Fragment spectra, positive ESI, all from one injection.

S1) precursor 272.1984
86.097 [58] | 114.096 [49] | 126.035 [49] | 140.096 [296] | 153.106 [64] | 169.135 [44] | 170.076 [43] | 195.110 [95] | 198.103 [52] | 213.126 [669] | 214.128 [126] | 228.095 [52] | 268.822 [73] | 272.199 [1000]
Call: Ranked ion formulas (unconfirmed): C13H26N3O3+ 0.27. Mass differences fit C3H9N to 213.126. Fragments with one fitting formula: 86.097 C5H12N+. RT = 100 s

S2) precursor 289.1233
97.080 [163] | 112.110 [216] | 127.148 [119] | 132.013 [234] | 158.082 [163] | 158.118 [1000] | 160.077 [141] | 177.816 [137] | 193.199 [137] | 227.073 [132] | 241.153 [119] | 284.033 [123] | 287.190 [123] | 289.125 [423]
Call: Fragments with one fitting formula: 127.148 C9H19+. RT = 121 s

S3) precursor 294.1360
84.042 [34] | 86.099 [83] | 118.068 [39] | 120.082 [91] C8H10N+ loss of C7H10O5 | 130.048 [50] | 166.089 [123] C9H12NO2+ loss of C6H8O3 | 170.099 [163] C12H12N+ loss of C3H8O5 | 185.118 [42] C10H17O3+ loss of C5H3NO2 | 230.122 [226] C14H16NO2+ loss of CH2O2 + H2O | 231.122 [93] | 248.130 [362] C14H18NO3+ loss of CH2O2 | 275.056 [34] | 276.060 [44] | 294.135 [1000] C15H20NO5+ precursor
Call: Ion formula probably C15H20NO5+. RT = 121 s

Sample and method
Source: Mus musculus
MS platform: maXis
Preparation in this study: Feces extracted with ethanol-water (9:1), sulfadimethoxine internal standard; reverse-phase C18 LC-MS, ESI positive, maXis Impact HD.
Sample metadata: material: feces; genotype: Cd8a knockout; extract: ethanol-water (9:1); antibiotics: none; treatment: high-fat diet; health: obese, CD8KO; time: 6 months; strain: C57Bl/6; method: reverse phase C18, ESI positive, maXis Impact HD
Project: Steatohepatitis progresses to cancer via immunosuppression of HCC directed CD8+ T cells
